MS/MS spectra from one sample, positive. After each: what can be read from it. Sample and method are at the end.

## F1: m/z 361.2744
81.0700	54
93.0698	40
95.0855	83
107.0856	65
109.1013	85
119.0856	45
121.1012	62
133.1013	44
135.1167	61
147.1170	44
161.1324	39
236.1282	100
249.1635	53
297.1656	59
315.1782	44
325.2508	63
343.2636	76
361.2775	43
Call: Neutral losses: H2O to 343.2636. Fragment formulas: 343.2636 C23H35O2+, 109.1013 C8H13+, 107.0856 C8H11+, 95.0855 C7H11+. The ion is C23H37O3+. Class: Steroids and steroid derivatives. tR 4.2 min.

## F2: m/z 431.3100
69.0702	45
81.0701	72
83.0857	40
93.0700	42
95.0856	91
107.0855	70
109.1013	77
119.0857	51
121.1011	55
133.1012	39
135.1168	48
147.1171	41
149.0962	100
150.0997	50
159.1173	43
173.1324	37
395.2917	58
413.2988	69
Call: Neutral losses: H2O to 413.2988. Tentative composition C22H43N2O6+. This spectrum alone may not be enough to confirm it. tR 5.3 min.
Possible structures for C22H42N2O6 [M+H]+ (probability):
- 0.30 N-3-hydroxy-13-methyl-hexadecanoyl glycyl-serine, CC(C)CCCCCCCCCCCC(O)CC(=O)NCC(=O)NC(CO)C(=O)O
- 0.70 not listed

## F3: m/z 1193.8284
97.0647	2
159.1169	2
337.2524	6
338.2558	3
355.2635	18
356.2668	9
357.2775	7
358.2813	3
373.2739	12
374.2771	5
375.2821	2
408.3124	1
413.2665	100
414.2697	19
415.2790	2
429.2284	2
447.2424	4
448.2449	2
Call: Ion C60H121O22+, likely [2M+H]+ of C30H60O11; structure open. This ion alone may not settle the call. tR 4.6 min.

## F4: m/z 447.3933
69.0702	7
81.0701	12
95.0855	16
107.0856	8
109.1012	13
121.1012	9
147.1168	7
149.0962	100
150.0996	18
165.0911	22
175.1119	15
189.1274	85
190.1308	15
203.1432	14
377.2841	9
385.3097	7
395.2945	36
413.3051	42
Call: Small ions: 109.1012 C8H13+, 95.0855 C7H11+, 81.0701 C6H9+. Formula: undetermined. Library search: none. tR 5.2 min.

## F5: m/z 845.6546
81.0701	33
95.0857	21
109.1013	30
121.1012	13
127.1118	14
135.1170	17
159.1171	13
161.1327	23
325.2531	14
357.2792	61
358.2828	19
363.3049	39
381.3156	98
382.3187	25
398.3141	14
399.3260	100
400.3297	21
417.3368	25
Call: Small ions: 161.1327 C12H17+, 109.1013 C8H13+, 81.0701 C6H9+. Formula: undetermined. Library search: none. tR 4.4 min.

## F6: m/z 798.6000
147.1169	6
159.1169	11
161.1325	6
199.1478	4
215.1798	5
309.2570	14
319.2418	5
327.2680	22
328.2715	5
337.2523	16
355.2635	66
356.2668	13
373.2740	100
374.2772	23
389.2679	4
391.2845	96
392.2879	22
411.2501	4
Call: Small ions: 161.1325 C12H17+, 159.1169 C12H15+, 147.1169 C11H15+. Formula: undetermined. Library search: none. tR 4.6 min.

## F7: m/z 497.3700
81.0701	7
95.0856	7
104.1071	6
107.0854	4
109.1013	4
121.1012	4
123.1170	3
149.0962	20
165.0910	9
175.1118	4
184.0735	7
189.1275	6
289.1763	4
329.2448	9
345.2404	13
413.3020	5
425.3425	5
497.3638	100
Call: Small ions: 104.1071 C5H14NO+, 95.0856 C7H11+, 81.0701 C6H9+. Candidate ion formulas, none certain: C26H49N4O5+ 0.15. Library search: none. tR 5.1 min.

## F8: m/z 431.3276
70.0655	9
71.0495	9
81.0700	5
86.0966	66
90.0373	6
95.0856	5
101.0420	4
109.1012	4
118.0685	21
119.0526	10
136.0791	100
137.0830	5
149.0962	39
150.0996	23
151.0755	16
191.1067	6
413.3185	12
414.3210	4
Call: Neutral losses: H2O to 413.3185. Small ions: 95.0856 C7H11+, 86.0966 C5H12N+, 70.0655 C4H8N+. Formula: undetermined. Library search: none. tR 5.4 min.

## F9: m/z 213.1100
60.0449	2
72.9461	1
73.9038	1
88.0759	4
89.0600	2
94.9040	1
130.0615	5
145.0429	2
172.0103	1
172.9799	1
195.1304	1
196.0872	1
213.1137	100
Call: Small ions: 89.0600 C4H9O2+, 88.0759 C4H10NO+, 60.0449 C2H6NO+. Formula: undetermined. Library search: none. tR 6.8 min.

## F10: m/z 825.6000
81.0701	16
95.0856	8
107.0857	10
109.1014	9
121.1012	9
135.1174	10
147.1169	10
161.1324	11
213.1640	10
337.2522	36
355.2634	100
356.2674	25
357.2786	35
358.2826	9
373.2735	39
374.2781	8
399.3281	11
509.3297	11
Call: Small ions: 161.1324 C12H17+, 135.1174 C10H15+, 81.0701 C6H9+. Formula: undetermined. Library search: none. tR 5.0 min.

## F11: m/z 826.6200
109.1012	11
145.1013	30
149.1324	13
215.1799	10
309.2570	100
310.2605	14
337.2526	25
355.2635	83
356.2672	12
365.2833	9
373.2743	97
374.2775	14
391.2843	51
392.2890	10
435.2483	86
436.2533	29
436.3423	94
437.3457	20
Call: Tentative composition C50H84NO8+. This ion alone may not settle the call. tR 4.8 min.

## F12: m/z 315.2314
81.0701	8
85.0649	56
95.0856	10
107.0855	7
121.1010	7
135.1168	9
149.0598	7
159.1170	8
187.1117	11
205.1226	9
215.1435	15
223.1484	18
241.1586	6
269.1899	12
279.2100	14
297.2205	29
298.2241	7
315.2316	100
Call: Neutral losses: H2O to 297.2205, 2 H2O to 279.2100, C2H6O to 269.1899. The ion is C21H31O2+. This scan alone may not settle the call. tR 4.4 min.

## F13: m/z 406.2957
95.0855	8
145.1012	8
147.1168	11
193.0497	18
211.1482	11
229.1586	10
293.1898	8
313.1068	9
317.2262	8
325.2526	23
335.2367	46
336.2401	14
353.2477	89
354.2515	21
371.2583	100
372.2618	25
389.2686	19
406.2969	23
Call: Neutral losses: NH3 to 389.2686, H2O + NH3 to 371.2583. [M+NH4]+ of C24H36O4; a weak lead is 3,12-Diketocholanic acid, CC(CCC(=O)O)C1CCC2C3CCC4CC(=O)CCC4(C)C3CC(=O)C12C or something close to it. Class: Steroids and steroid derivatives. This scan alone may not settle the call. tR 4.9 min.
Possible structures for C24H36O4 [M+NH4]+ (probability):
- 0.39 3,12-Diketocholanic acid, CC(CCC(=O)O)C1CCC2C3CCC4CC(=O)CCC4(C)C3CC(=O)C12C
- 0.05 3,6-Diketocholanic acid, CC(CCC(=O)O)C1CCC2C3CC(=O)C4CC(=O)CCC4(C)C3CCC12C
- 0.56 not listed

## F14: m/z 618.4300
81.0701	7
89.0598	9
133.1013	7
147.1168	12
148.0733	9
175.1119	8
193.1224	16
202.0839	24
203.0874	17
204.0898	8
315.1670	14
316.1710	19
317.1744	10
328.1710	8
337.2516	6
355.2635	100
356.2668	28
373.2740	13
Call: Small ions: 147.1168 C11H15+, 133.1013 C10H13+, 89.0598 C4H9O2+. Formula: undetermined. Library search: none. tR 5.3 min.

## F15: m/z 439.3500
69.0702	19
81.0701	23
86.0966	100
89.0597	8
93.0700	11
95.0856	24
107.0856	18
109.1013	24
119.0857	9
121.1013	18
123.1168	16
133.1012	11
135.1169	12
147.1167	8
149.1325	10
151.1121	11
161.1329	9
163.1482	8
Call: Small ions: 109.1013 C8H13+, 95.0856 C7H11+, 86.0966 C5H12N+. Candidate ion formulas, none certain: C25H47N2O4+ 0.13. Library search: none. tR 5.8 min.

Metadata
Organism or sample type: Rattus norvegicus
Acquired on: Q Exactive
Material: feces
Project: ONR RatStudy
Tags: Sleep Deprivation
